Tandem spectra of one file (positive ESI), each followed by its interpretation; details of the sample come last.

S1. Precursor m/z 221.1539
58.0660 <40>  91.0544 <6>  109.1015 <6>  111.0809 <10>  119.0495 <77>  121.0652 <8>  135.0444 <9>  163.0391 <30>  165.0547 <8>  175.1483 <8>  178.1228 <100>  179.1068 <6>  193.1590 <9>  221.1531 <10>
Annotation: Likely formula C14H20O2 ([M+H]+, ion C14H21O2+). Much of the strong signal is not assigned to this ion. RT = 14 s

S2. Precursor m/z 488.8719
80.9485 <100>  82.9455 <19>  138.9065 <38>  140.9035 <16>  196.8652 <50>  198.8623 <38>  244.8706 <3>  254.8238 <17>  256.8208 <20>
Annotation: Reads as inorganic or metal-containing ion. RT = 40 s

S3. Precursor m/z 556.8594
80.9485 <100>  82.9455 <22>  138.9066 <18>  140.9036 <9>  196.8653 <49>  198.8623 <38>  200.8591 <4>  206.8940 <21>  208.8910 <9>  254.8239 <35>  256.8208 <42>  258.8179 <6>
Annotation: Reads as inorganic or metal-containing ion. RT = 40 s

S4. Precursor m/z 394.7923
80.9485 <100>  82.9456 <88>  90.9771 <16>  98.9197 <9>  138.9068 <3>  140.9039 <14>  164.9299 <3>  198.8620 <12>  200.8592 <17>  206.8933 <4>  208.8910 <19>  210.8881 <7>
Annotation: Reads as inorganic or metal-containing ion. RT = 40 s

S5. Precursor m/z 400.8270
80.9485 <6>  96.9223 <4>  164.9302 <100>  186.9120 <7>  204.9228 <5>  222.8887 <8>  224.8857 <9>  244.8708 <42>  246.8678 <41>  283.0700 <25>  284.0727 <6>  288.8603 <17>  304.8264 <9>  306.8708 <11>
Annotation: Reads as inorganic or metal-containing ion. RT = 41 s

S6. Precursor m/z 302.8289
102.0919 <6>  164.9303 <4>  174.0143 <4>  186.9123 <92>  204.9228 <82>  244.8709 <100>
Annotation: Reads as inorganic or metal-containing ion. RT = 46 s

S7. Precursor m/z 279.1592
57.0707 <11>[C4H9+]  149.0235 <100>[C8H5O3+ (C8H18O lost)]  150.0268 <7>  164.9303 <36>  186.9120 <4>
Annotation: Likely formula C16H22O4 ([M+H]+, ion C16H23O4+). Class: Benzene and substituted derivatives. This scan alone may not settle the call. RT = 48 s.
Structure candidates for C16H22O4 [M+H]+, most likely first: Dibutyl phthalate, CCCCOC(=O)c1ccccc1C(=O)OCCCC, p=0.21 | Diisobutyl phthalate, CC(C)COC(=O)c1ccccc1C(=O)OCC(C)C, p=0.07 | something else, p=0.72

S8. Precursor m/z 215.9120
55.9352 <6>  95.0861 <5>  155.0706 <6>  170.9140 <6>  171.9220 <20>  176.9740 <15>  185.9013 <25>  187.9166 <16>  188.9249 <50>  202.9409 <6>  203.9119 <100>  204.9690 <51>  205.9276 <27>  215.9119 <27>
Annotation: Reads as inorganic or metal-containing ion. RT = 57 s

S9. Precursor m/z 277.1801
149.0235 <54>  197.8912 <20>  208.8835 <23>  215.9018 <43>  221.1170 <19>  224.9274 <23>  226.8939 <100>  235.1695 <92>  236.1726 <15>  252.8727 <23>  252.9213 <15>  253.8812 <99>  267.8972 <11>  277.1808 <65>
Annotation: Best ion formula, uncertain: C17H25O3+. Much of the strong signal is not assigned to this ion. RT = 87 s

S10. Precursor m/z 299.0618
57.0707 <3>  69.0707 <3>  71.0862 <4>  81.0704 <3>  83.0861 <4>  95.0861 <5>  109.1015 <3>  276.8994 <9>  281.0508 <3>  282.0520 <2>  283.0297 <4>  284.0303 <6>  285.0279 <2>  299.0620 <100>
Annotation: Losses from the precursor: H2O to 281.0508. By mass alone: 95.0861 C7H11+, 83.0861 C6H11+, 81.0704 C6H9+, 71.0862 C5H11+, 69.0707 C5H9+, 57.0707 C4H9+. RT = 87 s

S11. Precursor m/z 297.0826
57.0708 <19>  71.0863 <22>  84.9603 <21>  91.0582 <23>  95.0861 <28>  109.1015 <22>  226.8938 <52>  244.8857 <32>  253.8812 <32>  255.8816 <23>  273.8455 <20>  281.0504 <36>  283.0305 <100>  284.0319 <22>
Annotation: By mass alone: 95.0861 C7H11+, 71.0863 C5H11+. RT = 123 s

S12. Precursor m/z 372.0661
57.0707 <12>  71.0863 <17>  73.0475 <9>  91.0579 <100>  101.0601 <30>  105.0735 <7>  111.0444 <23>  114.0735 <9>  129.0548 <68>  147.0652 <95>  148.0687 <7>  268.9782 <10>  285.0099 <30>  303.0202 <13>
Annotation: Candidate ion formulas, none certain: C15H19NO6PS+ (score 0.61, explains 78%). If right, neutral C15H18NO6PS, [M+H]+. If C15H19NO6PS+: fragment formulas: 129.0548 C6H9O3+, 111.0444 C6H7O2+, 105.0735 C5H13S+, 101.0601 C5H9O2+, 91.0579 C4H11S+, 71.0863 C5H11+, 57.0707 C4H9+. RT = 125 s

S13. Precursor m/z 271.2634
57.0707 <43>[C4H9+]  71.0863 <45>[C5H11+]  81.0706 <40>[C6H9+ (C11H26O2 lost)]  83.0862 <43>[C6H11+ (C11H24O2 lost)]  95.0860 <53>[C7H11+ (C10H24O2 lost)]  103.0759 <42>[C5H11O2+ (C12H24 lost)]  109.1016 <40>[C8H13+ (C9H22O2 lost)]  226.8933 <50>  241.8853 <100>  243.8816 <53>  253.8808 <46>  259.8955 <40>  261.8902 <36>  271.2638 <44>[precursor]
Annotation: Likely formula C17H34O2 ([M+H]+, ion C17H35O2+). Class: Fatty Acyls. RT = 134 s

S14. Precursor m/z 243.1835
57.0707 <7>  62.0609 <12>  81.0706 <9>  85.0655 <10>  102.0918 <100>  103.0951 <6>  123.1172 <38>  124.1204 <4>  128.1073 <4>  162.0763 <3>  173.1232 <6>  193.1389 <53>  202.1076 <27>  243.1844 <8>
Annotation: By mass alone: 123.1172 C9H15+, 102.0918 C5H12NO+, 81.0706 C6H9+, 62.0609 C2H8NO+, 57.0707 C4H9+. RT = 149 s

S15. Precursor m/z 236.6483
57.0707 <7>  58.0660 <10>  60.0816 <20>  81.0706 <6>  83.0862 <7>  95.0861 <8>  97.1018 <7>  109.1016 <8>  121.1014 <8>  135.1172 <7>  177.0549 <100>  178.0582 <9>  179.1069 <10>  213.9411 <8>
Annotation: Unassigned. RT = 149 s

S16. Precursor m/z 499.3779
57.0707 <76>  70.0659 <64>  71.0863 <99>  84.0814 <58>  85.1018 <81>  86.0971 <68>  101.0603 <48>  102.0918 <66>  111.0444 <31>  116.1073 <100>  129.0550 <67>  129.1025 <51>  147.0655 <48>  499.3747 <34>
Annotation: By mass alone: 129.1025 C6H13N2O+, 129.0550 C6H9O3+, 116.1073 C6H14NO+, 111.0444 C6H7O2+, 102.0918 C5H12NO+, 101.0603 C5H9O2+, 86.0971 C5H12N+, 85.1018 C6H13+, 84.0814 C5H10N+, 71.0863 C5H11+, 70.0659 C4H8N+, 57.0707 C4H9+. RT = 158 s

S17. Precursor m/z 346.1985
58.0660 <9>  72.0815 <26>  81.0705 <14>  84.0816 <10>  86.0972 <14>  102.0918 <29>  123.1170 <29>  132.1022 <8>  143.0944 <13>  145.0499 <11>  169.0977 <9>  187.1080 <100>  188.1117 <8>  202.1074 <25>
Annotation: By mass alone: 169.0977 C8H13N2O2+, 132.1022 C6H14NO2+, 123.1170 C9H15+, 102.0918 C5H12NO+, 86.0972 C5H12N+, 84.0816 C5H10N+, 81.0705 C6H9+, 72.0815 C4H10N+, 58.0660 C3H8N+. RT = 167 s

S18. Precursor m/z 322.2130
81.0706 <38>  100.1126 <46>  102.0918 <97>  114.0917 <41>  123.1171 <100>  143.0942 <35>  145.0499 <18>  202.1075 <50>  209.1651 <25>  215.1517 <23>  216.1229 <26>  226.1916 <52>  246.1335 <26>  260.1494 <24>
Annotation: Candidate ion formulas, none certain: C17H28N3O3+ (score 0.45, explains 66%). By mass alone: 123.1171 C9H15+, 114.0917 C6H12NO+, 102.0918 C5H12NO+, 100.1126 C6H14N+, 81.0706 C6H9+. RT = 167 s

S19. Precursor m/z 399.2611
70.0659 <46>[C4H8N+]  71.0863 <44>[C5H11+]  72.0816 <59>[C4H10N+]  85.1018 <28>[C6H13+]  89.0603 <32>  101.0602 <30>[C5H9O2+]  111.0445 <24>[C6H7O2+]  129.0550 <52>[C6H9O3+]  133.0862 <27>  141.1025 <69>[C7H13N2O+]  147.0655 <37>[C6H11O4+]  169.0974 <100>[C8H13N2O2+]  169.1337 <36>[C9H17N2O+]  197.1286 <41>[C10H17N2O2+]
Annotation: Likely formula C19H34N4O5 ([M+H]+, ion C19H35N4O5+). Class: Polypeptides. This scan alone may not settle the call. RT = 170 s.
Structure candidates for C19H34N4O5 [M+H]+, most likely first: CC(C)CC(NC(=O)C(NC(=O)C1CCCN1C(=O)C(C)N)C(C)C)C(=O)O (in silico), p=0.08 | CCC(C)C(NC(=O)C(NC(=O)C1CCCN1C(=O)C(C)N)C(C)C)C(=O)O (in silico), p=0.04 | something else, p=0.88

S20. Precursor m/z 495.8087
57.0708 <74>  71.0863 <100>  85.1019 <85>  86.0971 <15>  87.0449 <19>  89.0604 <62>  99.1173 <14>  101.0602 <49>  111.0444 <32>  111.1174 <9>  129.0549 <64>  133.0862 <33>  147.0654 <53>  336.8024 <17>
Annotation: By mass alone: 133.0862 C6H13O3+, 129.0549 C6H9O3+, 111.1174 C8H15+, 111.0444 C6H7O2+, 101.0602 C5H9O2+, 99.1173 C7H15+, 89.0604 C4H9O2+, 87.0449 C4H7O2+, 86.0971 C5H12N+, 85.1019 C6H13+, 71.0863 C5H11+. RT = 178 s

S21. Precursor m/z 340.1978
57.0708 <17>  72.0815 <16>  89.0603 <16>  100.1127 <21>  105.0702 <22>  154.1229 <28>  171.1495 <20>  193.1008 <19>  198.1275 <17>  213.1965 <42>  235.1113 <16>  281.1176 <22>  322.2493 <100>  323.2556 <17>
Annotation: By mass alone: 154.1229 C9H16NO+, 105.0702 C8H9+, 100.1127 C6H14N+, 89.0603 C4H9O2+, 72.0815 C4H10N+. RT = 180 s

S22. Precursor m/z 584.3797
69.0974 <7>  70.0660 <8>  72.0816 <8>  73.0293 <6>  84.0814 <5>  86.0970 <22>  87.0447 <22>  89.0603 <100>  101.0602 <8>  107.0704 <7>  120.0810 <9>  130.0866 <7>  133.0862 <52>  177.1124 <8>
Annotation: Candidate ion formulas, none certain: C31H54NO9+ (score 0.76, explains 90%). If C31H54NO9+: fragments: 107.0704 C4H11O3+, 101.0602 C5H9O2+, 87.0447 C4H7O2+, 73.0293 C3H5O2+. RT = 181 s

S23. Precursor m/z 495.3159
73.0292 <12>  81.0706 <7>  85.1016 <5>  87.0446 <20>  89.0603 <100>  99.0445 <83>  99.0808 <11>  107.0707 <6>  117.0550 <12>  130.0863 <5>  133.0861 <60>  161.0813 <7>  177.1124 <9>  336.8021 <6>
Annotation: Candidate ion formulas, none certain: C24H47O10+ (score 0.64, explains 90%). If right, neutral C24H46O10, [M+H]+. If C24H47O10+: fragments: 177.1124 C8H17O4+, 161.0813 C7H13O4+, 133.0861 C6H13O3+, 117.0550 C5H9O3+, 107.0707 C4H11O3+, 99.0808 C6H11O+, 99.0445 C5H7O2+, 89.0603 C4H9O2+, 87.0446 C4H7O2+, 85.1016 C6H13+, 81.0706 C6H9+, 73.0292 C3H5O2+. RT = 192 s

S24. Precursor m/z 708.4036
73.0292 <100>[C3H5O2+]  86.0970 <4>  87.0447 <5>[C4H7O2+]  89.0603 <24>[C4H9O2+]  117.0550 <5>[C5H9O3+]  133.0861 <15>[C6H13O3+]  184.0735 <10>
Annotation: Best ion formula, uncertain: C30H62NO17+. RT = 193 s.
Structure candidates for C30H58O17 [M+NH4]+, most likely first: O=C(O)CCOCCOCCOCCOCCOCCOCCOCCOCCOCCOCCOCCOCCOCCC(=O)O, p=0.28 | O=COCCOCCOCCOCCOCCOCCOCCOCCOCCOCCOCCOCCOCCOCCOC=O (in silico), p=0.06 | COC(=O)COCCOCCOCCOCCOCCOCCOCCOCCOCCOCCOCCOCCOCC(=O)OC, p=0.03 | something else, p=0.63

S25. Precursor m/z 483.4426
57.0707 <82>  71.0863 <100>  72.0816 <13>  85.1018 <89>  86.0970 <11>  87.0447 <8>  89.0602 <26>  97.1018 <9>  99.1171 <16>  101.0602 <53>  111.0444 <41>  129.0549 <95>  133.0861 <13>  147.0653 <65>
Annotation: By mass alone: 129.0549 C6H9O3+, 111.0444 C6H7O2+, 101.0602 C5H9O2+, 99.1171 C7H15+, 97.1018 C7H13+, 89.0602 C4H9O2+, 87.0447 C4H7O2+, 86.0970 C5H12N+, 85.1018 C6H13+, 72.0816 C4H10N+, 71.0863 C5H11+, 57.0707 C4H9+. RT = 199 s

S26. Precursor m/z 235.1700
57.0707 <7>[C4H9+ (C11H14O2 lost)]  81.0705 <4>[C6H9+ (C9H14O2 lost)]  95.0861 <6>[C7H11+ (C8H12O2 lost)]  104.0711 <8>  107.0860 <5>[C8H11+ (C7H12O2 lost)]  119.0858 <5>[C9H11+ (C6H12O2 lost)]  121.1014 <6>[C9H13+ (C6H10O2 lost)]  133.1014 <5>[C10H13+ (C5H10O2 lost)]  177.0548 <9>  179.1069 <22>[C11H15O2+ (C4H8 lost)]  193.9302 <6>  211.9408 <21>  228.9542 <5>  235.1693 <100>[precursor]
Annotation: Best ion formula, uncertain: C15H23O2+. RT = 202 s

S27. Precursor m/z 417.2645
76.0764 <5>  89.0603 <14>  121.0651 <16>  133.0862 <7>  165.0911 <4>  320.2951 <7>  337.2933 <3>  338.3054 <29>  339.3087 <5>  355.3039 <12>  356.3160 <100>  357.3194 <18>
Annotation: By mass alone: 133.0862 C6H13O3+, 121.0651 C8H9O+, 89.0603 C4H9O2+. RT = 208 s

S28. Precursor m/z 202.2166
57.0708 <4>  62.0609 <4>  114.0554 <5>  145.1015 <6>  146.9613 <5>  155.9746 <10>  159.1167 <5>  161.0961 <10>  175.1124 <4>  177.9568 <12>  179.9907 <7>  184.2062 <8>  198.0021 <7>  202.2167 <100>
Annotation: Best ion formula, uncertain: C12H28NO+. RT = 209 s

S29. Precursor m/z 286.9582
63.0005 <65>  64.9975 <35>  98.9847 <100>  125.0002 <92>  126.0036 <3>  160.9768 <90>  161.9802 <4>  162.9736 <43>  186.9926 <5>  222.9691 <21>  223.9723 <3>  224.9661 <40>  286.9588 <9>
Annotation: Best ion formula, uncertain: C6H13Cl3O4P+. The selected precursor is its M+2 isotope peak. RT = 214 s

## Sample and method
Sample origin: Mus musculus
Acquired on: Q Exactive Plus
Strain: Neuro-2a
Material: cells
Treatment: imidacloprid
Project: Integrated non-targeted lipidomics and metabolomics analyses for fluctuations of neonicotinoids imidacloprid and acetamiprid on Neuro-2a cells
